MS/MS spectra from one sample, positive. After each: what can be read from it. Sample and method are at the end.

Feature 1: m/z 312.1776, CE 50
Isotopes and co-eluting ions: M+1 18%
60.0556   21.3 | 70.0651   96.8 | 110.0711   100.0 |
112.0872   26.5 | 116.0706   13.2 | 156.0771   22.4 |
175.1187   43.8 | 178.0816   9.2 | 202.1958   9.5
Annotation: Tentatively arginylhistidine, N=C(N)NCCCC(N)C(=O)NC(Cc1cnc[nH]1)C(=O)O or a related isomer (C12H21N7O3, [M+H]+). Likely class: Carboxylic acids and derivatives. RT = 17.4 min.
Peaks:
- 175.1187 C6H15N4O2+
- 156.0771 C6H10N3O2+
- 116.0706 C5H10NO2+
- 112.0872 C5H10N3+
- 110.0711 C5H8N3+
- 70.0651 C4H8N+
Candidates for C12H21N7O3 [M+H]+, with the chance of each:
- arginylhistidine, N=C(N)NCCCC(N)C(=O)NC(Cc1cnc[nH]1)C(=O)O: 0.32
- histidylarginine, NC(N)=NCCCC(NC(=O)C(N)Cc1cnc[nH]1)C(=O)O: 0.05
- none of these: 0.63

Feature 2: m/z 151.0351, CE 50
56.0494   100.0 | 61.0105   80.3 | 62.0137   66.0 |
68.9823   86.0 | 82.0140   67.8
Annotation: Reads as magnesium adduct ion (MgC5H7N2O2+). This scan alone may not settle the call. RT = 17.4 min

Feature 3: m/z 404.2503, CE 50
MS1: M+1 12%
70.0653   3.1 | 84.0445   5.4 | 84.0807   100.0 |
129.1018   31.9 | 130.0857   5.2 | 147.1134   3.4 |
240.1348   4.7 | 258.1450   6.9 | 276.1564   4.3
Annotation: Tentatively lysylglutamyllysine, NCCCCC(N)C(=O)NC(CCC(=O)O)C(=O)NC(CCCCN)C(=O)O or a related isomer (C17H33N5O6, [M+H]+). Likely class: Polypeptides. RT = 17.4 min.
Peaks:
- 258.1450 C11H20N3O4+
- 240.1348 C11H18N3O3+
- 130.0857 C6H12NO2+
- 129.1018 C6H13N2O+
- 84.0807 C5H10N+
- 84.0445 C4H6NO+
Candidates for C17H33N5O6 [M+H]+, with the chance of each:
- lysylglutamyllysine, NCCCCC(N)C(=O)NC(CCC(=O)O)C(=O)NC(CCCCN)C(=O)O: 0.66
- glutamyllysyllysine, NCCCCC(NC(=O)C(CCCCN)NC(=O)C(N)CCC(=O)O)C(=O)O: 0.04
- none of these: 0.30

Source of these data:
Source: Escherichia coli
Mass spectrometer: Thermo Orbitrap Exploris 240
Sample: strain: clinical isolate; dose: 4x MIC; time: 4 h; material: culture supernatant
Dataset: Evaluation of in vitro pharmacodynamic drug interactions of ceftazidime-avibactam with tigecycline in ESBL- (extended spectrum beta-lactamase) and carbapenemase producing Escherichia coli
